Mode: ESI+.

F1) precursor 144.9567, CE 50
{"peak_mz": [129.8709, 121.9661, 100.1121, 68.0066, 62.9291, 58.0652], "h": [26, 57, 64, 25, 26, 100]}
Reads as inorganic or metal-containing ion. The spectrum may be mixed. It comes off at 619 s.

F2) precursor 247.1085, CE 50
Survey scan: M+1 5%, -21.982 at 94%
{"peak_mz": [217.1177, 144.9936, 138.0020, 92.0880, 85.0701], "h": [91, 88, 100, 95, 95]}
The ion is C8H20N2NaO3S+. Another ion of the same compound would help confirm this. Much of the strong signal is not assigned to this ion. It comes off at 619 s.

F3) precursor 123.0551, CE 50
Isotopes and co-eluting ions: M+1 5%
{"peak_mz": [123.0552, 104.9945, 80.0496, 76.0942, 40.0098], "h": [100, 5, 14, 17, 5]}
Best ion formula, uncertain: C6H7N2O+. It comes off at 618 s.

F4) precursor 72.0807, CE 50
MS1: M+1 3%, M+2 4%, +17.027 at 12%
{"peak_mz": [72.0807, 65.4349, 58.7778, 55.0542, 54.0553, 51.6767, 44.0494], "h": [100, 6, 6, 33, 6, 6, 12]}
Fragment formulas: 55.0542 C4H7+, 44.0494 C2H6N+. Ion C4H10N+, likely [M+H]+ of C4H9N; structure open. It comes off at 623 s.
Ranked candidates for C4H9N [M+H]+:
Pyrrolidine, C1CCNC1, p=0.18
not listed, p=0.82

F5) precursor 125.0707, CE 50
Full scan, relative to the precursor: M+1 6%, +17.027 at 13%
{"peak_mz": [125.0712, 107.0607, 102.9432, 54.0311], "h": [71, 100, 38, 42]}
Ion C6H9N2O+, likely [M+H]+ of C6H8N2O; structure open. It comes off at 624 s.
Ranked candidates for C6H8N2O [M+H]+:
3-(1H-imidazol-5-yl)prop-2-en-1-ol, OCC=Cc1cnc[nH]1, p=0.07
2-ethyl-1-oxidopyrazin-1-ium, CCc1cncc[n+]1[O-], p=0.04
not listed, p=0.89

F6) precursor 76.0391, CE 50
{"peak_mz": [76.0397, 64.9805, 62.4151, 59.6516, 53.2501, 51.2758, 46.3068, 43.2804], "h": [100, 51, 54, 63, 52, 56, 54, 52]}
Best ion formula, uncertain: C2H6NO2+. This scan alone may not settle the call. Much of the strong signal is not assigned to this ion. It comes off at 621 s.

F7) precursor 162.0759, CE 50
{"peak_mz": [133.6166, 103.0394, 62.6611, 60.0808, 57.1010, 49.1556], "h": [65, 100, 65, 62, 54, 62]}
Fragment formulas: 103.0394 C4H7O3+, 60.0808 C3H10N+. Ion C6H12NO4+, likely [M+H]+ of C6H11NO4; structure open. The spectrum may be mixed. It comes off at 619 s.

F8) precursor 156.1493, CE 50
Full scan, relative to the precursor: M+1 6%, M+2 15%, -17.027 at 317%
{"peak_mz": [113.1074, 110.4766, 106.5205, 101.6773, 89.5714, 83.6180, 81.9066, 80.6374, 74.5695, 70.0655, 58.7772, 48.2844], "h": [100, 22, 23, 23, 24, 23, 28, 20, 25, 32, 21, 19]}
Main product ions: 113.1074 C6H13N2+, 70.0655 C4H8N+. Ion C8H18N3+, likely [M+H]+ of C8H17N3; structure open. Much of the strong signal is not assigned to this ion. It comes off at 622 s.

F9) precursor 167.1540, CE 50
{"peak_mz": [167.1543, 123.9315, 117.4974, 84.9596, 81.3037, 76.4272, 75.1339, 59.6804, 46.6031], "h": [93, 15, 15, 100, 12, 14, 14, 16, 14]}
Reads as inorganic or metal-containing ion. This scan alone may not settle the call. The spectrum may be mixed. It comes off at 618 s.

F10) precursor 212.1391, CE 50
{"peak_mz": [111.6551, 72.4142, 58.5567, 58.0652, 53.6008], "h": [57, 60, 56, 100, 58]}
The ion is C10H18N3O2+. This scan alone may not settle the call. Much of the strong signal is not assigned to this ion. The spectrum may be mixed. It comes off at 620 s.

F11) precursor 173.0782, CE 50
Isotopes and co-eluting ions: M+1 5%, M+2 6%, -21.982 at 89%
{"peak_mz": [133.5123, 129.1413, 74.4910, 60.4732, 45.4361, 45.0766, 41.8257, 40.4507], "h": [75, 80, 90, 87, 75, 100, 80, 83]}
The ion is C6H14NaO4+. Another ion of the same compound would help confirm this. Much of the strong signal is not assigned to this ion. It comes off at 624 s.

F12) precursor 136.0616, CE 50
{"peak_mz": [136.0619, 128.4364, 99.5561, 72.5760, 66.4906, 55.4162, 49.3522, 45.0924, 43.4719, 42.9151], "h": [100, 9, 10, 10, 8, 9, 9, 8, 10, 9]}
The ion is C5H6N5+. This scan alone may not settle the call. It comes off at 622 s.

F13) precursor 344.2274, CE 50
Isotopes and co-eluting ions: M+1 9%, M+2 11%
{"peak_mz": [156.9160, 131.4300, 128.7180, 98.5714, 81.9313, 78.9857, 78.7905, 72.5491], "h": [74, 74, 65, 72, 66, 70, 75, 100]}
Best ion formula, uncertain: C14H34NO8+. This scan alone may not settle the call. Much of the strong signal is not assigned to this ion. It comes off at 624 s.

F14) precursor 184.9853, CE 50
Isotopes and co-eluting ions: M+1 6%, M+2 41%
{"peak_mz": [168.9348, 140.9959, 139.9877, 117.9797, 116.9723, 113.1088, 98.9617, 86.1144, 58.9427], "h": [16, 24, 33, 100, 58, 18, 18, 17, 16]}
Reads as inorganic or metal-containing ion. It comes off at 621 s.

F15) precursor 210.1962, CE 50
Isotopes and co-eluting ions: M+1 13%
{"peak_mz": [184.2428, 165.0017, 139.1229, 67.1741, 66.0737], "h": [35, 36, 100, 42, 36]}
Best ion formula, uncertain: C12H24N3+. Much of the strong signal is not assigned to this ion. It comes off at 620 s.

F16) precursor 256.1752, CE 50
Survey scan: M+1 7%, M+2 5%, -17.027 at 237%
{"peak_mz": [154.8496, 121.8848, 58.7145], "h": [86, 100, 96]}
The ion is C10H26NO6+. Another ion of the same compound would help confirm this. Much of the strong signal is not assigned to this ion. It comes off at 623 s.

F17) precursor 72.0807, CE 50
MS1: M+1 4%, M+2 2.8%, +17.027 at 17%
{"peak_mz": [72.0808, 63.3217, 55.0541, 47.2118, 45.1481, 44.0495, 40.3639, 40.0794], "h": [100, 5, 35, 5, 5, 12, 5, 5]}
Ion C4H10N+, likely [M+H]+ of C4H9N; structure open. It comes off at 619 s.
Ranked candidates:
Pyrrolidine, C1CCNC1 as [M+H]+, p=0.22
1-aminobutan-2-ol, CCC(O)CN as [M+H-H2O]+, p=0.03
not listed, p=0.75

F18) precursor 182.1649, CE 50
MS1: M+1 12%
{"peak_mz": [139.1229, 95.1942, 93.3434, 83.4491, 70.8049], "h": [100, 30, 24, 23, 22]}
The ion is C10H20N3+. This scan alone may not settle the call. It comes off at 621 s.

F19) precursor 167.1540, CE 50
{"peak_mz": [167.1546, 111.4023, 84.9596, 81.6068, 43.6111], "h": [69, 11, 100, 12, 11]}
Reads as inorganic or metal-containing ion. This scan alone may not settle the call. The spectrum may be mixed. It comes off at 623 s.

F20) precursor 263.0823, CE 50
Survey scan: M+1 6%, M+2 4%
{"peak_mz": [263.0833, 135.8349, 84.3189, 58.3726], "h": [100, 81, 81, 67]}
The ion is C8H20KN2O3S+. Another ion of the same compound would help confirm this. Much of the strong signal is not assigned to this ion. It comes off at 618 s.

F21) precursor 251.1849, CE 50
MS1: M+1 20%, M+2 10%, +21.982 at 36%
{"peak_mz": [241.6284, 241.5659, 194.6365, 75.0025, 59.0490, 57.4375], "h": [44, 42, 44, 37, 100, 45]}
Best ion formula, uncertain: C12H27O5+. This scan alone may not settle the call. Much of the strong signal is not assigned to this ion. It comes off at 618 s.

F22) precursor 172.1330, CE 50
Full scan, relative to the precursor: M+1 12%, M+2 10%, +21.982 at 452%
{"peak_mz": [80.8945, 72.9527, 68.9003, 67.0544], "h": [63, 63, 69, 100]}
The ion is C9H18NO2+. Much of the strong signal is not assigned to this ion. It comes off at 622 s.

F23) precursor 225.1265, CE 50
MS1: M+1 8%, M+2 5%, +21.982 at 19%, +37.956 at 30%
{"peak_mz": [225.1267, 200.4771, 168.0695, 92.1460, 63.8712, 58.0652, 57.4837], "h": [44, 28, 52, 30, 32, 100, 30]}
Assigned ions: 168.0695 C5H14NO3S+, 58.0652 C3H8N+. The ion is C8H21N2O3S+. It comes off at 622 s.
Ranked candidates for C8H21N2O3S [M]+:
3-aminopropyl-dimethyl-(3-sulfopropyl)azanium, C[N+](C)(CCCN)CCCS(=O)(=O)O, p=0.30
not listed, p=0.70

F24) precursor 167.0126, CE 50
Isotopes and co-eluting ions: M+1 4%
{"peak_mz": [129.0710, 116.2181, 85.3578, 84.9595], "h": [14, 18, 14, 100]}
Reads as inorganic or metal-containing ion. This scan alone may not settle the call. It comes off at 620 s.

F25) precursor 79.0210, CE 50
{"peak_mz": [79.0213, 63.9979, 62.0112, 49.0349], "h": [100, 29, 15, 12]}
Best ion formula, uncertain: C2H7OS+. It comes off at 620 s.
Ranked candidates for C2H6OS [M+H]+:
2-Mercaptoethanol, OCCS, p=0.30
Dimethyl sulfoxide, C[S+](C)[O-], p=0.03
not listed, p=0.67

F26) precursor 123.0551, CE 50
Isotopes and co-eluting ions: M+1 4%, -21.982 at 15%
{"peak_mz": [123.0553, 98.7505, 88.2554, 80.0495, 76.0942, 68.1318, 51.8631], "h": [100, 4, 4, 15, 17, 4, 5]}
The ion is C6H7N2O+. This scan alone may not settle the call. It comes off at 624 s.

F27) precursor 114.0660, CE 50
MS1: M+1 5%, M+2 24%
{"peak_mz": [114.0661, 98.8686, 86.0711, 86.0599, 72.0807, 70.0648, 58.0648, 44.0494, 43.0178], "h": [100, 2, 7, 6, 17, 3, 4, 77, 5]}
Peaks explained: 86.0711 C3H8N3+, 58.0648 C3H8N+, 44.0494 C2H6N+, 43.0178 C2H3O+. [M+H]+ of C4H7N3O, probably Creatinine, CN1CC(=O)NC1=N. It comes off at 621 s.
Ranked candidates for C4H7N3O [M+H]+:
Creatinine, CN1CC(=O)NC1=N, p=0.87
not listed, p=0.13

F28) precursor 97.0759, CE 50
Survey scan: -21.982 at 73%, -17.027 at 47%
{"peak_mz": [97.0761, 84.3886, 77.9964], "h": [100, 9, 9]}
The ion is C5H9N2+. This scan alone may not settle the call. It comes off at 619 s.

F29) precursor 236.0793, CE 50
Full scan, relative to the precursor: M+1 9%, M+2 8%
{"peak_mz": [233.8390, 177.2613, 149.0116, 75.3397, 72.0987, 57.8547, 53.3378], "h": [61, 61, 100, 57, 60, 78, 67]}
The ion is C9H15KN3O2+. Another ion of the same compound would help confirm this. Much of the strong signal is not assigned to this ion. It comes off at 623 s.

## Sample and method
Organism or sample type: Homo sapiens (uninfected)
MS platform: Thermo Orbitrap Exploris 240
This injection: health: uninfected; treatment: vehicle (DMSO); material: red blood cells; time: 8 h; chromatography: HILIC; Atlantis Premier BEH Z-HILIC (100 x 2.1mm, 1.7um)
Project: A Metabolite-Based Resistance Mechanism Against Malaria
